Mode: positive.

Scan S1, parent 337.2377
123.0443   100 C7H7O2+
124.0489   8
137.0622   9
163.0756   10 C10H11O2+
190.0201   8
291.2367   8
319.2280   57 C20H31O3+
320.2331   26
335.2205   14
337.2379   49 C20H33O4+ precursor
Interpretation: C20H33O4+; most likely C20H32O4 as [M+H]+. No structure assigned. Estimated probability 0.83. Observed at 6.8 min.

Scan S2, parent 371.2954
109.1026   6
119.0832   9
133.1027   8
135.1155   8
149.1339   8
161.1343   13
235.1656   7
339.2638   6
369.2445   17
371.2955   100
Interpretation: Ion formula C25H39O2+; adduct and structure open. Observed at 6.8 min.

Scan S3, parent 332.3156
88.0758   1 C4H10NO+
118.0887   1
122.0813   4 C4H12NO3+
284.2949   26 C18H38NO+
285.3002   4
298.1786   1
314.3094   3
315.3107   1
330.2996   6
332.3161   100 C19H42NO3+ precursor
Interpretation: Best ion formula, uncertain: C19H42NO3+. A better scan would help confirm this. Estimated probability 0.90. Observed at 6.9 min.

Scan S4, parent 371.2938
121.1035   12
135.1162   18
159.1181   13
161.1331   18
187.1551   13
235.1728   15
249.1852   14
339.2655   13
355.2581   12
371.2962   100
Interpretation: Ion formula C25H39O2+; adduct and structure open. Observed at 6.9 min.

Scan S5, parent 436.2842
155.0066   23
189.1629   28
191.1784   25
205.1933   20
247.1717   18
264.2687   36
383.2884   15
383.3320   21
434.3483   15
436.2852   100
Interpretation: Not annotated. Observed at 6.8 min.

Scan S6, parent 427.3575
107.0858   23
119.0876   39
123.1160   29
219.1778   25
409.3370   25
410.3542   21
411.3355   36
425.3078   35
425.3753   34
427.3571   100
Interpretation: Best ion formula, uncertain: C29H47O2+. Observed at 6.8 min.

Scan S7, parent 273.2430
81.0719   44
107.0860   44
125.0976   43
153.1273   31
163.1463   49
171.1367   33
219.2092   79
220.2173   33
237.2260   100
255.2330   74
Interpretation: Ion formula C16H33O3+; adduct and structure open. Observed at 7.0 min.

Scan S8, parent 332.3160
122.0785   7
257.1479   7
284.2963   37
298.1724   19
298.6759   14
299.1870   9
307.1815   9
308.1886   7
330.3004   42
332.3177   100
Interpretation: Best ion formula, uncertain: C19H42NO3+. Observed at 6.9 min.

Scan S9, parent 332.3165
88.0762   3 C4H10NO+
118.0874   2 C5H12NO2+
122.0815   3 C4H12NO3+
270.2632   1
281.2430   1
284.2958   29 C18H38NO+
285.2965   4
314.3068   3 C19H40NO2+
330.2977   1
332.3158   100 C19H42NO3+ precursor
Interpretation: C19H42NO3+; most likely C19H41NO3 as [M+H]+. No structure assigned. Estimated probability 0.76. Observed at 6.8 min.
Possible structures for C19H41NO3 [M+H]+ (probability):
CCCCCCCCCCCCCCC[N+]([O-])(CCO)CCO (in silico), p=0.20
not listed, p=0.80

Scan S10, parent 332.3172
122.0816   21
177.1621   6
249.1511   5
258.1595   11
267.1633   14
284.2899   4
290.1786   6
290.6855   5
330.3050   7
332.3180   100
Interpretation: Best ion formula, uncertain: C19H42NO3+. A better scan would help confirm this. Observed at 6.7 min.

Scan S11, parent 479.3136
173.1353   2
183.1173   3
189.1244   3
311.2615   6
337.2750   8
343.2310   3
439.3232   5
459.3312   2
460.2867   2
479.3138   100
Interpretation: Ion formula C29H44NaO4+; adduct and structure open. Another ion of the same compound would help confirm this. Observed at 6.9 min.

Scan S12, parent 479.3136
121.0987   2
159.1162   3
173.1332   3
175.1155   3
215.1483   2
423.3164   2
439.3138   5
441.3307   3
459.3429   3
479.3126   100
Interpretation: Best ion formula, uncertain: C29H44NaO4+. Another ion of the same compound would help confirm this. Observed at 6.9 min.

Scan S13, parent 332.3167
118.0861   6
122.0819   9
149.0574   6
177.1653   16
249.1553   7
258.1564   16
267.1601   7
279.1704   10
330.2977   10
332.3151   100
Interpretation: Best ion formula, uncertain: C19H42NO3+. A better scan would help confirm this. Observed at 6.7 min.

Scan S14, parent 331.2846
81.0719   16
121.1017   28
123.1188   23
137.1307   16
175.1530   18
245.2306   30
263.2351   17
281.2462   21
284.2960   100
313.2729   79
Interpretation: Best ion formula, uncertain: C19H39O4+. Much of the strong signal is not assigned to this ion. Observed at 6.8 min.

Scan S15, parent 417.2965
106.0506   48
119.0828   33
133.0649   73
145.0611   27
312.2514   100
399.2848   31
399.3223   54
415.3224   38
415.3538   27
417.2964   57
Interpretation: Ion formula C21H41N2O6+; adduct and structure open. A better scan would help confirm this. Observed at 7.0 min.

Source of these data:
Sample origin: Mus musculus
MS platform: maXis
Treatment: control with PIC
Material: cecum
Data set: CalTech murine model autism study
MassIVE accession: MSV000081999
